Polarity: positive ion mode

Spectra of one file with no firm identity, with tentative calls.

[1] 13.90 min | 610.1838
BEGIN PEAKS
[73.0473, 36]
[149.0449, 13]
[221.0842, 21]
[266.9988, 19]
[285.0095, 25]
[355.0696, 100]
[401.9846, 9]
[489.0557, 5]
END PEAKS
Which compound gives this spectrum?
Likely siloxane background ion. (p = 0.95)

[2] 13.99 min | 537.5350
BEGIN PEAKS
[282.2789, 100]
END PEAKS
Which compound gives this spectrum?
Composition C34H69N2O2+; not identified further. Likely class: Fatty Acyls. (p = 0.93).
Peak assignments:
282.2789 = C18H36NO+

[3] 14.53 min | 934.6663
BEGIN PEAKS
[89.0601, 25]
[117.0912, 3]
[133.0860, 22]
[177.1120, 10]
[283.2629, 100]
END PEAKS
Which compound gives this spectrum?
[M+NH4]+ of C46H92O17; probably CCCCCCCCCCCCCCCC(=O)OCCOCCOCCOCCOCCOCCOCCOCCOCCOCCOCCOCCOCCOCCOCCO or a near isomer. Likely class: Fatty Acyls. (p = 0.71).
Peak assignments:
283.2629 = C18H35O2+
177.1120 = C8H17O4+
133.0860 = C6H13O3+
89.0601 = C4H9O2+
Structure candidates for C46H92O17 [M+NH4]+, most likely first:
71% CCCCCCCCCCCCCCCC(=O)OCCOCCOCCOCCOCCOCCOCCOCCOCCOCCOCCOCCOCCOCCOCCO
29% none of these

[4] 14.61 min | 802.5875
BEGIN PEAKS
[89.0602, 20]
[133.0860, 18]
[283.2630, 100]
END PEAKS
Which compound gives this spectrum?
[M+NH4]+ of C40H80O14; probably CCCCCCCCCCCCCCCC(=O)OCCOCCOCCOCCOCCOCCOCCOCCOCCOCCOCCOCCO or a near isomer. (p = 0.72).
Peak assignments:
283.2630 = C18H35O2+
133.0860 = C6H13O3+
89.0602 = C4H9O2+
Structure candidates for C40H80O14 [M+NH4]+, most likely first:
72% CCCCCCCCCCCCCCCC(=O)OCCOCCOCCOCCOCCOCCOCCOCCOCCOCCOCCOCCO
28% none of these

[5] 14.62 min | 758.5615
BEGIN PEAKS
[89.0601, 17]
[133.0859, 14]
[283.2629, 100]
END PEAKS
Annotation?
[M+NH4]+ of C38H76O13; probably CCCCCCCCCCCCCCCC(=O)OCCOCCOCCOCCOCCOCCOCCOCCOCCOCCOCCO or a near isomer. (p = 0.71).
Peak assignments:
283.2629 = C18H35O2+
133.0859 = C6H13O3+
89.0601 = C4H9O2+
Structure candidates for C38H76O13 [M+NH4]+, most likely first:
71% CCCCCCCCCCCCCCCC(=O)OCCOCCOCCOCCOCCOCCOCCOCCOCCOCCOCCO
29% none of these

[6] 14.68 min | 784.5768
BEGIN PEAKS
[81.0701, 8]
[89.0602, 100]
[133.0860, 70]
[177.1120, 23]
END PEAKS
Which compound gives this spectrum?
Ion formula probably C40H82NO13+. (p = 0.53).
Peak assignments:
177.1120 = C8H17O4+
133.0860 = C6H13O3+
89.0602 = C4H9O2+
81.0701 = C6H9+
Structure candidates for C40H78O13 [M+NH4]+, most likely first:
25% CCCCCCCCC=CCCCCCCCCOCCOCCOCCOCCOCCOCCOCCOCCOCCOCCOCC(=O)O
75% none of these

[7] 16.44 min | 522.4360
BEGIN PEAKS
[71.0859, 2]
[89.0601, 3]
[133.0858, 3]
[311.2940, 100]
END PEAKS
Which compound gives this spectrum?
Composition C28H60NO7+; not identified further. Some main peaks are unassigned, so the spectrum may be mixed.
